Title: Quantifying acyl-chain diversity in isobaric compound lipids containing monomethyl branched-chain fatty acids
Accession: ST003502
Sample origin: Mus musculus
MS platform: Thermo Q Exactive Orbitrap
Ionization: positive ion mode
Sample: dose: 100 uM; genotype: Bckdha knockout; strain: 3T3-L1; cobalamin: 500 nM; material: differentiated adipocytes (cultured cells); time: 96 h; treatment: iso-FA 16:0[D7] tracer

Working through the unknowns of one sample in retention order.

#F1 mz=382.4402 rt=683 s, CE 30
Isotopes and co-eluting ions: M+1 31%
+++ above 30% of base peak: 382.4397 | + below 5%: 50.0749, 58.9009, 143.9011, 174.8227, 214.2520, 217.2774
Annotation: [M]+ of C26H56N; a weak lead is Didodecyl-dimethylammonium, CCCCCCCCCCCC[N+](C)(C)CCCCCCCCCCCC or something close to it.

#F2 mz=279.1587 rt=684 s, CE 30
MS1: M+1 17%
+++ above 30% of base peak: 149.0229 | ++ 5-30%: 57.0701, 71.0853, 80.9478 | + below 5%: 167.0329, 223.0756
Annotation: Peaks explained: 149.0229 C8H5O3+, 71.0853 C5H11+, 57.0701 C4H9+. Tentatively MEHP, CCCCC(CC)COC(=O)c1ccccc1C(=O)O (C16H22O4, [M+H]+). Likely class: Benzene and substituted derivatives. Estimated probability 0.65.
Ranked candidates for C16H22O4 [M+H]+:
MEHP, CCCCC(CC)COC(=O)c1ccccc1C(=O)O, p=65%
Octyl hydrogen phthalate, CCCCCCCCOC(=O)c1ccccc1C(=O)O, p=4%
not listed, p=31%

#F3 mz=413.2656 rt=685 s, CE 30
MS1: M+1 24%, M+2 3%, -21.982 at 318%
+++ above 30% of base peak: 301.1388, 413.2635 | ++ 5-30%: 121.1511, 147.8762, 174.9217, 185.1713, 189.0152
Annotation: Composition C24H38NaO4+; not identified further. This scan alone may not settle the call.

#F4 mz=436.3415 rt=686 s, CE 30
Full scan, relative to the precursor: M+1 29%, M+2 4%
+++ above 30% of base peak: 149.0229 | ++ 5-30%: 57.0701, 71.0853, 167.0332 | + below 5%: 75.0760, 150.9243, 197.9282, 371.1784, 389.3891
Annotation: Main product ions: 167.0332 C8H7O4+, 149.0229 C8H5O3+, 71.0853 C5H11+. C26H46NO4+; most likely C26H42O4 as [M+NH4]+. No structure assigned. Likely class: Benzene and substituted derivatives. Estimated probability 0.93.
Ranked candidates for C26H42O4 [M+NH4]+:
Dinonyl phthalate, CCCCCCCCCOC(=O)c1ccccc1C(=O)OCCCCCCCCC, p=11%
Octyl decyl phthalate, CCCCCCCCCCOC(=O)c1ccccc1C(=O)OCCCCCCCC, p=5%
1-O-heptyl 2-O-undecyl benzene-1,2-dicarboxylate, CCCCCCCCCCCOC(=O)c1ccccc1C(=O)OCCCCCCC, p=4%
bis(2-ethylheptyl) benzene-1,2-dicarboxylate, CCCCCC(CC)COC(=O)c1ccccc1C(=O)OCC(CC)CCCCC, p=3%
not listed, p=77%

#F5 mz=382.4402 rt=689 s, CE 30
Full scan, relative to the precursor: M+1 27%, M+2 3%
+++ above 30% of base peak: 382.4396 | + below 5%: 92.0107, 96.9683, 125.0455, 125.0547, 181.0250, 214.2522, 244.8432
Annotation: [M]+ of C26H56N; a weak lead is Didodecyl-dimethylammonium, CCCCCCCCCCCC[N+](C)(C)CCCCCCCCCCCC or something close to it.

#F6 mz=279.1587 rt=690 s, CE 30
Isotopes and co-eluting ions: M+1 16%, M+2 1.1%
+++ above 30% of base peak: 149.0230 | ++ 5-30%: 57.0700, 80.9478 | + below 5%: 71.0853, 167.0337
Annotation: Main product ions: 149.0230 C8H5O3+, 57.0700 C4H9+. Tentatively MEHP, CCCCC(CC)COC(=O)c1ccccc1C(=O)O (C16H22O4, [M+H]+). Likely class: Benzene and substituted derivatives. Estimated probability 0.66.
Ranked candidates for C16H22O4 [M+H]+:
MEHP, CCCCC(CC)COC(=O)c1ccccc1C(=O)O, p=66%
Octyl hydrogen phthalate, CCCCCCCCOC(=O)c1ccccc1C(=O)O, p=4%
not listed, p=30%

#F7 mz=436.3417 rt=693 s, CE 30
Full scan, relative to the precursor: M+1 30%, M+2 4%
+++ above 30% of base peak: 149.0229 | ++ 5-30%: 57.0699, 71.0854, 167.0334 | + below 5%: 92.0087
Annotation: Main product ions: 167.0334 C8H7O4+, 149.0229 C8H5O3+, 71.0854 C5H11+, 57.0699 C4H9+. C26H46NO4+; most likely C26H42O4 as [M+NH4]+. No structure assigned. Likely class: Benzene and substituted derivatives. Estimated probability 0.93.
Ranked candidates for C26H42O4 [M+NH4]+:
Dinonyl phthalate, CCCCCCCCCOC(=O)c1ccccc1C(=O)OCCCCCCCCC, p=11%
Octyl decyl phthalate, CCCCCCCCCCOC(=O)c1ccccc1C(=O)OCCCCCCCC, p=5%
1-O-heptyl 2-O-undecyl benzene-1,2-dicarboxylate, CCCCCCCCCCCOC(=O)c1ccccc1C(=O)OCCCCCCC, p=4%
bis(2-ethylheptyl) benzene-1,2-dicarboxylate, CCCCCC(CC)COC(=O)c1ccccc1C(=O)OCC(CC)CCCCC, p=3%
not listed, p=77%

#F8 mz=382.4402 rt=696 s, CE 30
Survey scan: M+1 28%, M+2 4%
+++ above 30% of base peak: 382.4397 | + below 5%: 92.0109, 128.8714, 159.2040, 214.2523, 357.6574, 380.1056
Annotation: Ion formula probably C26H56N+.

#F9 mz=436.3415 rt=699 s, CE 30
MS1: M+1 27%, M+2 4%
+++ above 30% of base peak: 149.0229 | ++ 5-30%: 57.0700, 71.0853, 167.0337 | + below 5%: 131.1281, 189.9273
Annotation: Fragment formulas: 167.0337 C8H7O4+, 149.0229 C8H5O3+. C26H46NO4+; most likely C26H42O4 as [M+NH4]+. No structure assigned. Likely class: Benzene and substituted derivatives. Estimated probability 0.93.
Ranked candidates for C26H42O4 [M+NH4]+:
Dinonyl phthalate, CCCCCCCCCOC(=O)c1ccccc1C(=O)OCCCCCCCCC, p=11%
Octyl decyl phthalate, CCCCCCCCCCOC(=O)c1ccccc1C(=O)OCCCCCCCC, p=5%
1-O-heptyl 2-O-undecyl benzene-1,2-dicarboxylate, CCCCCCCCCCCOC(=O)c1ccccc1C(=O)OCCCCCCC, p=4%
bis(2-ethylheptyl) benzene-1,2-dicarboxylate, CCCCCC(CC)COC(=O)c1ccccc1C(=O)OCC(CC)CCCCC, p=3%
not listed, p=77%

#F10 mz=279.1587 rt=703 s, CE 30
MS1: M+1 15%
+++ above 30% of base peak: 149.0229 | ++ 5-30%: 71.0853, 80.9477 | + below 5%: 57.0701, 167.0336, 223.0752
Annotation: Fragment formulas: 167.0336 C8H7O4+, 149.0229 C8H5O3+, 71.0853 C5H11+, 57.0701 C4H9+. Tentatively MEHP, CCCCC(CC)COC(=O)c1ccccc1C(=O)O (C16H22O4, [M+H]+). Likely class: Benzene and substituted derivatives. Estimated probability 0.65.
Ranked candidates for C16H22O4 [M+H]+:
MEHP, CCCCC(CC)COC(=O)c1ccccc1C(=O)O, p=65%
Octyl hydrogen phthalate, CCCCCCCCOC(=O)c1ccccc1C(=O)O, p=4%
not listed, p=31%

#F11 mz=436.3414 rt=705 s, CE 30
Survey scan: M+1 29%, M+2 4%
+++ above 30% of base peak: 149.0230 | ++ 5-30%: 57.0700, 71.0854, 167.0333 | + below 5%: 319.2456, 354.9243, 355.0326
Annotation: Fragment formulas: 167.0333 C8H7O4+, 149.0230 C8H5O3+, 71.0854 C5H11+, 57.0700 C4H9+. C26H46NO4+; most likely C26H42O4 as [M+NH4]+. No structure assigned. Likely class: Benzene and substituted derivatives. Estimated probability 0.93.
Ranked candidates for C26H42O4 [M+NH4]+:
Dinonyl phthalate, CCCCCCCCCOC(=O)c1ccccc1C(=O)OCCCCCCCCC, p=11%
Octyl decyl phthalate, CCCCCCCCCCOC(=O)c1ccccc1C(=O)OCCCCCCCC, p=5%
1-O-heptyl 2-O-undecyl benzene-1,2-dicarboxylate, CCCCCCCCCCCOC(=O)c1ccccc1C(=O)OCCCCCCC, p=4%
bis(2-ethylheptyl) benzene-1,2-dicarboxylate, CCCCCC(CC)COC(=O)c1ccccc1C(=O)OCC(CC)CCCCC, p=3%
not listed, p=77%

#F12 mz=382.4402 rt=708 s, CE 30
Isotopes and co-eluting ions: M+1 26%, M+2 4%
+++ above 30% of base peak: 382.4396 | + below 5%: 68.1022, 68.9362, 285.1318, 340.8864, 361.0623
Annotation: Ion formula probably C26H56N+. This scan alone may not settle the call.

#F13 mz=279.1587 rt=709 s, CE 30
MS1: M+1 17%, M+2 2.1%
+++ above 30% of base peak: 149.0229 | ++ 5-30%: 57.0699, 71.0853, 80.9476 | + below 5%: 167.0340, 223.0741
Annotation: Main product ions: 167.0340 C8H7O4+, 149.0229 C8H5O3+, 71.0853 C5H11+, 57.0699 C4H9+. Tentatively MEHP, CCCCC(CC)COC(=O)c1ccccc1C(=O)O (C16H22O4, [M+H]+). Likely class: Benzene and substituted derivatives. Estimated probability 0.66.
Ranked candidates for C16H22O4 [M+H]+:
MEHP, CCCCC(CC)COC(=O)c1ccccc1C(=O)O, p=66%
Octyl hydrogen phthalate, CCCCCCCCOC(=O)c1ccccc1C(=O)O, p=4%
not listed, p=30%

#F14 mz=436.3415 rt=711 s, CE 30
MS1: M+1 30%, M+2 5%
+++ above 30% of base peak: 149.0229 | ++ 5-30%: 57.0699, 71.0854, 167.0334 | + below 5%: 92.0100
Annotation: Fragment formulas: 167.0334 C8H7O4+, 149.0229 C8H5O3+, 71.0854 C5H11+. C26H46NO4+; most likely C26H42O4 as [M+NH4]+. No structure assigned. Likely class: Benzene and substituted derivatives. Estimated probability 0.93.
Ranked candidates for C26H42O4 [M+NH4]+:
Dinonyl phthalate, CCCCCCCCCOC(=O)c1ccccc1C(=O)OCCCCCCCCC, p=11%
Octyl decyl phthalate, CCCCCCCCCCOC(=O)c1ccccc1C(=O)OCCCCCCCC, p=5%
1-O-heptyl 2-O-undecyl benzene-1,2-dicarboxylate, CCCCCCCCCCCOC(=O)c1ccccc1C(=O)OCCCCCCC, p=4%
bis(2-ethylheptyl) benzene-1,2-dicarboxylate, CCCCCC(CC)COC(=O)c1ccccc1C(=O)OCC(CC)CCCCC, p=3%
not listed, p=77%

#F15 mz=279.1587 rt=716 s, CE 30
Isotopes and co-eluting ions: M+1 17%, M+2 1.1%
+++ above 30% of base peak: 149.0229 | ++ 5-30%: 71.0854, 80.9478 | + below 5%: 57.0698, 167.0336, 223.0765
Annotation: Fragment formulas: 149.0229 C8H5O3+, 71.0854 C5H11+, 57.0698 C4H9+. Tentatively MEHP, CCCCC(CC)COC(=O)c1ccccc1C(=O)O (C16H22O4, [M+H]+). Likely class: Benzene and substituted derivatives. Estimated probability 0.65.
Ranked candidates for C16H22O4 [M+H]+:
MEHP, CCCCC(CC)COC(=O)c1ccccc1C(=O)O, p=65%
Octyl hydrogen phthalate, CCCCCCCCOC(=O)c1ccccc1C(=O)O, p=4%
not listed, p=31%

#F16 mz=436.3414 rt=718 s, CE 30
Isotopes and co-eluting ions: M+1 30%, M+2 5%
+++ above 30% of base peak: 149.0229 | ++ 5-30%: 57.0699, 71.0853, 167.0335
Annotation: Fragments: 149.0229 C8H5O3+, 71.0853 C5H11+. C26H46NO4+; most likely C26H42O4 as [M+NH4]+. No structure assigned. Likely class: Benzene and substituted derivatives. Estimated probability 0.93.
Ranked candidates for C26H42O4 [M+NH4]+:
Dinonyl phthalate, CCCCCCCCCOC(=O)c1ccccc1C(=O)OCCCCCCCCC, p=11%
Octyl decyl phthalate, CCCCCCCCCCOC(=O)c1ccccc1C(=O)OCCCCCCCC, p=5%
1-O-heptyl 2-O-undecyl benzene-1,2-dicarboxylate, CCCCCCCCCCCOC(=O)c1ccccc1C(=O)OCCCCCCC, p=4%
bis(2-ethylheptyl) benzene-1,2-dicarboxylate, CCCCCC(CC)COC(=O)c1ccccc1C(=O)OCC(CC)CCCCC, p=3%
not listed, p=77%
